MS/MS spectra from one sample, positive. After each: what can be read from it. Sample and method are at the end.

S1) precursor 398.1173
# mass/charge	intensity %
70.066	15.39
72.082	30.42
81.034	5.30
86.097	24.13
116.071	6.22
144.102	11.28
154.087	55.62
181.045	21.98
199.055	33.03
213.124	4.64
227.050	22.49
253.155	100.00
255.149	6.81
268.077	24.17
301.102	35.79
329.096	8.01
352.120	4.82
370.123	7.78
Small ions: 154.087 C8H12NO2+, 144.102 C7H14NO2+, 116.071 C5H10NO2+, 86.097 C5H12N+, 81.034 C5H5O+, 72.082 C4H10N+, 70.066 C4H8N+. RT 523 s.

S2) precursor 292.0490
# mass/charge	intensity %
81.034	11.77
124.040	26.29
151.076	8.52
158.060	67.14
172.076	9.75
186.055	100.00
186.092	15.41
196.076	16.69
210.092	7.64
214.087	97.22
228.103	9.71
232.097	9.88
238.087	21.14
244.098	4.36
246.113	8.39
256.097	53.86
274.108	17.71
Reads as calcium adduct ion (CaC9H17N2O4Cl+). RT 524 s.

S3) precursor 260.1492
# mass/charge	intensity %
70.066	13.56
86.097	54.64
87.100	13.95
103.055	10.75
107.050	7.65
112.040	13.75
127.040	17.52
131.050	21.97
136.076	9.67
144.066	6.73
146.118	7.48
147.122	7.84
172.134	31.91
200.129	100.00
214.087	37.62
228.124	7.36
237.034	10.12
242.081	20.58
Ion C12H22NO5+, likely [M+H]+ of C12H21NO5; structure open. Likely class: Carboxylic acids and derivatives. RT 523 s.
Peak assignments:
- 70.066 C4H8N+ (C8H14O5 lost)
- 86.097 C5H12N+ (C7H10O5 lost)
- 103.055 C8H7+ (C4H15NO5 lost)
- 107.050 C7H7O+ (C5H15NO4 lost)
- 112.040 C5H6NO2+ (C7H16O3 lost)
- 127.040 C6H7O3+ (C6H15NO2 lost)
- 131.050 C9H7O+ (C3H15NO4 lost)
- 136.076 C8H10NO+ (C4H12O4 lost)
- 144.066 C6H10NO3+ (C6H12O2 lost)
- 146.118 C7H16NO2+ (C5H6O3 lost)
- 172.134 C9H18NO2+ (C3H4O3 lost)
- 200.129 C10H18NO3+ (C2H4O2 lost)
- 228.124 C11H18NO4+ (CH4O lost)

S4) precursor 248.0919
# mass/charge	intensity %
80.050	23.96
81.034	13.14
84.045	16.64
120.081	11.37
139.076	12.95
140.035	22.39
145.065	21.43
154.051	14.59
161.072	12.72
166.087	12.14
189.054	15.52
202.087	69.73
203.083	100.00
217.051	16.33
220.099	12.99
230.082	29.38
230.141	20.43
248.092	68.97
Tentative composition C13H14NO4+. RT 523 s.
Peak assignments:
- 80.050 C5H6N+ (C8H8O4 lost)
- 81.034 C5H5O+ (C8H9NO3 lost)
- 84.045 C4H6NO+ (C9H8O3 lost)
- 120.081 C8H10N+ (C5H4O4 lost)
- 139.076 C8H11O2+ (C5H3NO2 lost)
- 140.035 C6H6NO3+ (C7H8O lost)
- 145.065 C10H9O+ (C3H5NO3 lost)
- 154.051 C7H8NO3+ (C6H6O lost)
- 166.087 C9H12NO2+ (C4H2O2 lost)
- 202.087 C12H12NO2+ (CH2O2 lost)
- 217.051 C12H9O4+ (CH5N lost)
- 230.082 C13H12NO3+ (H2O lost)
- 248.092 precursor

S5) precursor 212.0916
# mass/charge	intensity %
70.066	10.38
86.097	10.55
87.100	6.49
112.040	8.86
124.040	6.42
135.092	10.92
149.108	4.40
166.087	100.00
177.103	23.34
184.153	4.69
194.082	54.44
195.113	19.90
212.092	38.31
Ion C10H14NO4+, likely [M+H]+ of C10H13NO4; structure open. RT 523 s.
Peak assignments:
- 70.066 C4H8N+ (C6H6O4 lost)
- 112.040 C5H6NO2+ (C5H8O2 lost)
- 124.040 C6H6NO2+ (C4H8O2 lost)
- 166.087 C9H12NO2+ (CH2O2 lost)
- 194.082 C10H12NO3+ (H2O lost)
- 212.092 precursor

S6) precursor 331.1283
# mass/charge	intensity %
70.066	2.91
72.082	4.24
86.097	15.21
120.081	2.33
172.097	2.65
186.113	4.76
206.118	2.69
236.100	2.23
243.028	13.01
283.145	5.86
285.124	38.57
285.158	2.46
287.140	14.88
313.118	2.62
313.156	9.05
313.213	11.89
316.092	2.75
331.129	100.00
Tentative composition C17H19N2O5+. This ion alone may not settle the call. RT 524 s.
Peak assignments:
- 70.066 C4H8N+
- 72.082 C4H10N+
- 86.097 C5H12N+
- 120.081 C8H10N+
- 172.097 C8H14NO3+ (C9H5NO2 lost)
- 206.118 C12H16NO2+ (C5H3NO3 lost)
- 285.124 C16H17N2O3+ (CH2O2 lost)
- 287.140 C16H19N2O3+ (CO2 lost)
- 331.129 precursor

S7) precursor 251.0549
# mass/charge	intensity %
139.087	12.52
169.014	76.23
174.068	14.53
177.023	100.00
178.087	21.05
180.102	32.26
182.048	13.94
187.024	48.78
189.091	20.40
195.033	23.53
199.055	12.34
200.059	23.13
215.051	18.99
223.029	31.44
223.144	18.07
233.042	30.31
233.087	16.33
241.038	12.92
Tentative composition C12H11O6+. RT 522 s.

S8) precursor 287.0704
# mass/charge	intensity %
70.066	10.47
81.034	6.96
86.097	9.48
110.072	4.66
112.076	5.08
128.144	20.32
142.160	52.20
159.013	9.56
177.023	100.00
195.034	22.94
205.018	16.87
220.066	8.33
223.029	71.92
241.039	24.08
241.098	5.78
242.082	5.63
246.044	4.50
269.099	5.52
Small ions: 112.076 C6H10NO+, 86.097 C5H12N+, 81.034 C5H5O+. RT 523 s.

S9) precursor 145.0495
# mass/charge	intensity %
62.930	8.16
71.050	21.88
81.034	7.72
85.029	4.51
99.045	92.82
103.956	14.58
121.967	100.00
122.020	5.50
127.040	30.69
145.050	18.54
Composition C6H9O4+; not identified further. RT 523 s.
Peak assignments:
- 71.050 C4H7O+ (C2H2O3 lost)
- 81.034 C5H5O+ (CH2O2 + H2O lost)
- 85.029 C4H5O2+ (C2H4O2 lost)
- 99.045 C5H7O2+ (CH2O2 lost)
- 127.040 C6H7O3+ (H2O lost)
- 145.050 precursor

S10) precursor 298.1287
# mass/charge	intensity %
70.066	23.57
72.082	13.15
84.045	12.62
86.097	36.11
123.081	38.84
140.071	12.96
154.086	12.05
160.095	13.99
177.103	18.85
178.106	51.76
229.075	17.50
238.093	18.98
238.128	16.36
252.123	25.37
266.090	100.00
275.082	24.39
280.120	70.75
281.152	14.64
Tentative composition C14H20NO6+. RT 522 s.
Peak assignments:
- 70.066 C4H8N+
- 72.082 C4H10N+
- 84.045 C4H6NO+
- 86.097 C5H12N+
- 123.081 C8H11O+ (C6H9NO5 lost)
- 140.071 C7H10NO2+ (C7H10O4 lost)
- 154.086 C8H12NO2+ (C6H8O4 lost)
- 229.075 C13H11NO3+•
- 252.123 C13H18NO4+ (CH2O2 lost)
- 280.120 C14H18NO5+ (H2O lost)

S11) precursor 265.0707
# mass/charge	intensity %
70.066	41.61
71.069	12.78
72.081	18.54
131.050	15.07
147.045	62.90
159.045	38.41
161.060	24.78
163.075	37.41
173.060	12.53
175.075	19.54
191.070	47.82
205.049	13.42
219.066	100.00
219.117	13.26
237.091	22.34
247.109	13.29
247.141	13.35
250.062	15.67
Neutral losses: CH2O2 to 219.066, C2H2O3 to 191.070. Small ions: 72.081 C4H10N+, 70.066 C4H8N+. RT 524 s.

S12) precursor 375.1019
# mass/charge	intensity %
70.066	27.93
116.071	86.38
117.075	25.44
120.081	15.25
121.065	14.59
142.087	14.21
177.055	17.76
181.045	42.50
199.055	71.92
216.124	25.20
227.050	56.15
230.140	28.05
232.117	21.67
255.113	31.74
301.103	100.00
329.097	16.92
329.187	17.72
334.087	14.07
Neutral losses: CH2O2 to 329.097, C2H2O3 to 301.103. Small ions: 142.087 C7H12NO2+, 121.065 C8H9O+, 120.081 C8H10N+, 116.071 C5H10NO2+, 70.066 C4H8N+. Formula candidates: C18H19N2O5S+ (score 0.09, explains 68%). RT 523 s.

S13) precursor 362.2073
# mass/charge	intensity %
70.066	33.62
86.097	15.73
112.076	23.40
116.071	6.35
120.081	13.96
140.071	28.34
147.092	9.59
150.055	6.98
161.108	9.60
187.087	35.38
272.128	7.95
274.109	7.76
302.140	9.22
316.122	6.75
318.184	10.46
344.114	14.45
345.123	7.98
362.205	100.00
Formula candidates: C19H28N3O4+ (score 0.88, explains 75%). Top candidate: [M+H]+ of C19H27N3O4. If C19H28N3O4+: fragments: 318.184 C17H24N3O3+, 302.140 C17H20NO4+, 274.109 C15H16NO4+, 187.087 C11H11N2O+, 161.108 C10H13N2+, 150.055 C8H8NO2+, 147.092 C9H11N2+, 140.071 C7H10NO2+, 120.081 C8H10N+, 116.071 C5H10NO2+, 112.076 C6H10NO+, 86.097 C5H12N+, 70.066 C4H8N+. RT 523 s.

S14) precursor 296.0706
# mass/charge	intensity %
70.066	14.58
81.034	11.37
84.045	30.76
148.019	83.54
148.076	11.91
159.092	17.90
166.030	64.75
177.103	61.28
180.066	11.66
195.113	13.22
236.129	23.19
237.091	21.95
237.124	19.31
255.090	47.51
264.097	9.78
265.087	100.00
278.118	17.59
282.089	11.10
Small ions: 159.092 C10H11N2+, 84.045 C4H6NO+, 81.034 C5H5O+. RT 523 s.

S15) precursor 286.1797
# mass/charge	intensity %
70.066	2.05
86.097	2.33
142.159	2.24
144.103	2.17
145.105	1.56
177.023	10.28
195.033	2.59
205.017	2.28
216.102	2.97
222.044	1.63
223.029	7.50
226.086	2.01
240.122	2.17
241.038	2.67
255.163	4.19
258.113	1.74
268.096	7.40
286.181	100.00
Reads as calcium adduct ion (CaC12H28N3O2+). RT 522 s.

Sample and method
Source given for the study: cereal vinegar sediment (food)
Acquired on: Q Exactive HF-X
This injection: method: positive mode, HSS T3, Q Exactive HF-X; extract: 80% methanol; material: cereal vinegar sediment
Study: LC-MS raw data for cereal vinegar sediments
Keywords: cereal vinegar sediment, LC-MS
Accession: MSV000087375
